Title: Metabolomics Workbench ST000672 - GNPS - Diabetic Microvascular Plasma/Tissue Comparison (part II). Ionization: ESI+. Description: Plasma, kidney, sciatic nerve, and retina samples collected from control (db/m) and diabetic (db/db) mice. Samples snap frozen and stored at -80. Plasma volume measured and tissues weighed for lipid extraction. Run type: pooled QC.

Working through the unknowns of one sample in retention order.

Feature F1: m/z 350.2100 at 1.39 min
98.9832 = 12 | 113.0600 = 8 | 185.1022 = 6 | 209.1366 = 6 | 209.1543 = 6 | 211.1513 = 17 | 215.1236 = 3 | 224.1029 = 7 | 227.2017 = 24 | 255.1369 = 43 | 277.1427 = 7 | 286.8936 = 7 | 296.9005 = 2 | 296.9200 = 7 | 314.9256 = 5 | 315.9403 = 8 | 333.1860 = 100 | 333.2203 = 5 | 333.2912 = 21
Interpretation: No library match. Ranked ion formulas (unconfirmed): C23H28NO2+ (33% of fragment height); C15H32N3O4S+ (50% of fragment height). Assuming C23H28NO2+: fragment formulas: 333.1860 C23H25O2+, 255.1369 C17H19O2+, 209.1543 C13H21O2+, 113.0600 C6H9O2+. Precursor loses NH3 to 333.1860.

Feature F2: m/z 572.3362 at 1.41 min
86.0984 = 1 | 125.0018 = 1 | 184.0724 = 43 "C5H15NO4P+" | 184.0973 = 3 "C9H14NO3+" | 572.3341 = 100 "C29H51NO8P+ precursor"
Interpretation: Ion formula probably C29H51NO8P+.

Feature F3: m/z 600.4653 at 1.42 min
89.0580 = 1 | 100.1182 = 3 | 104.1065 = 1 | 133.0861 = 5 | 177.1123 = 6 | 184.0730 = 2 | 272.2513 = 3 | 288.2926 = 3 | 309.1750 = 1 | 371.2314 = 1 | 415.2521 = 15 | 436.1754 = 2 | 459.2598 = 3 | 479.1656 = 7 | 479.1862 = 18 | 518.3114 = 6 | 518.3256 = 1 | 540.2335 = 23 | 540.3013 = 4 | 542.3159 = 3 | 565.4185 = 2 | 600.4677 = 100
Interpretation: Ion formula probably C30H66NO10+.

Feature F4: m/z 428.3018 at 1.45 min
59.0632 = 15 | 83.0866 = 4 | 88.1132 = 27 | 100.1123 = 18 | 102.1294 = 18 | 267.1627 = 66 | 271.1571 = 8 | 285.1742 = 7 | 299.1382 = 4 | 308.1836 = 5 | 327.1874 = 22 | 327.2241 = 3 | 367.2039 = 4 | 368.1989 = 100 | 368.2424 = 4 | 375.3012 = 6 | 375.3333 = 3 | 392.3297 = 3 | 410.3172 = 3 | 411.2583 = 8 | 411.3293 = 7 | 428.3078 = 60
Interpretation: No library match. Formula: undetermined. By mass alone: 100.1123 C6H14N+, 88.1132 C5H14N+.

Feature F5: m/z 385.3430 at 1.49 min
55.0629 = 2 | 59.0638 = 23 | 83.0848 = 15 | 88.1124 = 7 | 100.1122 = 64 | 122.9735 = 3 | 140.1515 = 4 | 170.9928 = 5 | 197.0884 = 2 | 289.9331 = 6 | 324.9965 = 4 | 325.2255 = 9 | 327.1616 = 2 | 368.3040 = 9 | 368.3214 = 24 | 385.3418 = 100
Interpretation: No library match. Formula: undetermined. By mass alone: 100.1122 C6H14N+, 88.1124 C5H14N+, 83.0848 C6H11+.

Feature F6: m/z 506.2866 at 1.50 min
184.0670 = 8 | 365.2674 = 100 "C22H37O4+ loss of C2H8NO4P" | 471.2802 = 16 | 506.2921 = 68 "C24H45NO8P+ precursor"
Interpretation: Ion formula probably C24H45NO8P+. Estimated probability 0.61.

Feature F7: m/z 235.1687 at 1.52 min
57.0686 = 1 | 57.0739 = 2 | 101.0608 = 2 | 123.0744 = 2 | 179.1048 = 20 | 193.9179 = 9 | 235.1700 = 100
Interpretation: Composition C15H23O2+; not identified further. This scan alone may not settle the call.

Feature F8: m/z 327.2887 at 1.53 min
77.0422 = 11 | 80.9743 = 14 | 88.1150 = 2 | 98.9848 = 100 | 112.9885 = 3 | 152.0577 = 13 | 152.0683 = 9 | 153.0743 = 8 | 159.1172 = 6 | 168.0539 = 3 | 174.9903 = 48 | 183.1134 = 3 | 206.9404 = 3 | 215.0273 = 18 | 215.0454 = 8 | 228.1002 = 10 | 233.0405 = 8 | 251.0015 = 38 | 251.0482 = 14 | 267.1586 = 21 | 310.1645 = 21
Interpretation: Ion formula probably C20H39O3+. Another ion of the same compound would help confirm this.

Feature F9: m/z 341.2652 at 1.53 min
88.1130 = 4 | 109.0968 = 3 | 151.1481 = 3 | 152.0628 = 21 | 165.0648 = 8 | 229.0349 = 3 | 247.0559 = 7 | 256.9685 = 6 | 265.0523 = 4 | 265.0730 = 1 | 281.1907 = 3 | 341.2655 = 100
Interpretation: Composition C18H38NaO4+; not identified further. Another ion of the same compound would help confirm this.

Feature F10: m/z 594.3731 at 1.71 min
104.1075 = 2 "C5H14NO+" | 125.0001 = 1 | 162.9476 = 1 | 184.0730 = 29 "C5H15NO4P+" | 419.1898 = 2 | 431.1866 = 2 | 453.3185 = 5 "C26H45O6+ loss of C3H12NO3P" | 475.2188 = 1 | 478.2578 = 3 "C22H41NO8P+ loss of C7H16O" | 534.2883 = 4 | 535.2779 = 2 | 592.4876 = 1 | 594.3751 = 100 "C29H57NO9P+ precursor"
Interpretation: A weak lead: PC 21:1;O, C29H56NO9P, [M+H]+. Estimated probability 0.52.

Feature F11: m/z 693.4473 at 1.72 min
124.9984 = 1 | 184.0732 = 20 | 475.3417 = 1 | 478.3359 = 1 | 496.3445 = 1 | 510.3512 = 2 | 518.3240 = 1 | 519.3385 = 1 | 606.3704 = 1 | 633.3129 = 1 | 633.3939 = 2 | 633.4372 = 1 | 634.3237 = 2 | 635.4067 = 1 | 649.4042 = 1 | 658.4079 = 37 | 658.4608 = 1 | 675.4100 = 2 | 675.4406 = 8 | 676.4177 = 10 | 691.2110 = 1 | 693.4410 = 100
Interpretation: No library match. Ranked ion formulas (unconfirmed): C41H61N2O7+ (82% of fragment height). Precursor loses H2O to 675.4406.

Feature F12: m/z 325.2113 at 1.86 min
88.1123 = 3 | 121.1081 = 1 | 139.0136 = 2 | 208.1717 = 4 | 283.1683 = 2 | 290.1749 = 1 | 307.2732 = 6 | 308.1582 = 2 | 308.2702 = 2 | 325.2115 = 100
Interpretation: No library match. Formula: undetermined. Precursor loses H2O + NH3 to 290.1749. By mass alone: 139.0136 C5H3N2O3+, 88.1123 C5H14N+.

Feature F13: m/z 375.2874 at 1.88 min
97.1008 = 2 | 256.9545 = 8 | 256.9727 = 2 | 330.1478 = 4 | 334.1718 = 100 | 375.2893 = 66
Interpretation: Composition C22H40NaO3+; not identified further. Another ion of the same compound would help confirm this.

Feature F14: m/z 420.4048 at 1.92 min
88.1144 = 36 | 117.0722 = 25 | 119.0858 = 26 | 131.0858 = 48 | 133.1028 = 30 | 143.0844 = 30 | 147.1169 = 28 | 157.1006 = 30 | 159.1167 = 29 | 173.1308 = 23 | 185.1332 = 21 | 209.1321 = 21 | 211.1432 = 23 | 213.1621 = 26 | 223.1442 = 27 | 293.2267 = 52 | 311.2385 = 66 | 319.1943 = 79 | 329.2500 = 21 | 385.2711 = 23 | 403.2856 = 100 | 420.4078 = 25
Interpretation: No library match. Formula: undetermined. By mass alone: 159.1167 C12H15+, 147.1169 C11H15+, 131.0858 C10H11+, 119.0858 C9H11+.

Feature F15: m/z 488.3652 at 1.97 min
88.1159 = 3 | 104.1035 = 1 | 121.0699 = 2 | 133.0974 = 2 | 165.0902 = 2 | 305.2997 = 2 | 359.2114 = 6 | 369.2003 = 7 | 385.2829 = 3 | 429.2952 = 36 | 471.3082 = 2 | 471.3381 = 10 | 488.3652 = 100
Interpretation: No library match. Ranked ion formulas (unconfirmed): C29H50N3OS+ (46% of fragment height); C30H51NO2P+ (48% of fragment height). Precursor loses NH3 to 471.3381, C3H9N to 429.2952.

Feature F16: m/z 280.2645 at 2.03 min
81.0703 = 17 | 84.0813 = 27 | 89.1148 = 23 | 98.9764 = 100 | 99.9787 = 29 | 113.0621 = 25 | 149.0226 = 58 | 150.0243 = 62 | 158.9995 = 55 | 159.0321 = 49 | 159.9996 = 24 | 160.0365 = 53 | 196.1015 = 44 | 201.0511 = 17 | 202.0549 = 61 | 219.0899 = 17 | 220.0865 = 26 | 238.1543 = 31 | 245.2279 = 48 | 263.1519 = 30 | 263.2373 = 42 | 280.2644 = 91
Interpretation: Ion formula probably C18H34NO+. Some main peaks are unassigned, so the spectrum may be mixed.

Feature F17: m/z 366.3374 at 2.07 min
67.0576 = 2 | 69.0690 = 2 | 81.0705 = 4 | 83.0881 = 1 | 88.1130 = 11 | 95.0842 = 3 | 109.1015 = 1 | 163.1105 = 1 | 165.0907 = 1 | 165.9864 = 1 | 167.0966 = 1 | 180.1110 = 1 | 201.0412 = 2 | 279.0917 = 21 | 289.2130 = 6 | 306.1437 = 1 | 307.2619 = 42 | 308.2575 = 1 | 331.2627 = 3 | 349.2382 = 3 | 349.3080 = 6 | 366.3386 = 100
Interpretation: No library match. Formula: undetermined. By mass alone: 88.1130 C5H14N+, 81.0705 C6H9+.

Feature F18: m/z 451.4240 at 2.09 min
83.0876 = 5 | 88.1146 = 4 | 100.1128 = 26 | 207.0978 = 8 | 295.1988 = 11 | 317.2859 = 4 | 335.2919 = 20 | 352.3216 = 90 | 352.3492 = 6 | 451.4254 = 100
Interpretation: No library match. Ranked ion formulas (unconfirmed): C28H55N2O2+ (42% of fragment height). By mass alone: 100.1128 C6H14N+.

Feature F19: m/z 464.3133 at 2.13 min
84.0815 = 1 | 171.1350 = 1 | 210.2180 = 1 | 281.0550 = 1 | 282.0480 = 1 | 292.3014 = 17 "C20H38N+ loss of C3H9O6P" | 310.3121 = 11 "C20H40NO+ loss of C3H7O5P" | 390.2729 = 5 | 431.1012 = 1 | 446.2994 = 13 | 464.3124 = 100 "C23H47NO6P+ precursor"
Interpretation: Likely the lipid LPE O-18:2 (C23H46NO6P, [M+H]+). This scan alone may not settle the call. Estimated probability 0.90.

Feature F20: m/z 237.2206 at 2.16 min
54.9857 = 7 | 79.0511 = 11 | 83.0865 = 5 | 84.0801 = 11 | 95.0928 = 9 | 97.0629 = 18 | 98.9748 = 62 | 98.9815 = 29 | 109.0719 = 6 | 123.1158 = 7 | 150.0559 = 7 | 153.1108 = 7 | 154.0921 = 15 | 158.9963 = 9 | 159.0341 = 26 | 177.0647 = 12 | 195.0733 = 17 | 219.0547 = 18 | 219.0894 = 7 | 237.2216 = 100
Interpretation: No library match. Formula: undetermined. By mass alone: 83.0865 C6H11+.

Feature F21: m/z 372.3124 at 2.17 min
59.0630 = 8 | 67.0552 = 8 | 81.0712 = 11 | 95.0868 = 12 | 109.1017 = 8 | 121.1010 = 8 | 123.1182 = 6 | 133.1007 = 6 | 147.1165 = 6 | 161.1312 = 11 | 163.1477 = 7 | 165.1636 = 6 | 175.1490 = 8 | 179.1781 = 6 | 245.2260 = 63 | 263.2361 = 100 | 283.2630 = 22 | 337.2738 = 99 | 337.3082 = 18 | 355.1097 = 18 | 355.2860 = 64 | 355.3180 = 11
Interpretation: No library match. Ranked ion formulas (unconfirmed): C21H42NO4+ (69% of fragment height). Assuming C21H42NO4+: main product ions: 355.2860 C21H39O4+, 337.2738 C21H37O3+, 283.2630 C18H35O2+, 263.2361 C18H31O+, 245.2260 C18H29+, 175.1490 C13H19+, 165.1636 C12H21+, 163.1477 C12H19+, 147.1165 C11H15+, 133.1007 C10H13+, 121.1010 C9H13+, 109.1017 C8H13+, 67.0552 C5H7+. Precursor loses NH3 to 355.2860.

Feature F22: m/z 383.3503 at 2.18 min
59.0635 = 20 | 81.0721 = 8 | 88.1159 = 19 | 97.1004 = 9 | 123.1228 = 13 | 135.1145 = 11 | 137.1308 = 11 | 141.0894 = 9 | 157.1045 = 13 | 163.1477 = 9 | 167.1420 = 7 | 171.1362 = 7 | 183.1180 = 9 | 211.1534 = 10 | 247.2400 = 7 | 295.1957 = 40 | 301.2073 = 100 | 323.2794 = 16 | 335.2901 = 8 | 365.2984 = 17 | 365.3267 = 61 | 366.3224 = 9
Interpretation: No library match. Formula: undetermined. By mass alone: 163.1477 C12H19+, 97.1004 C7H13+.
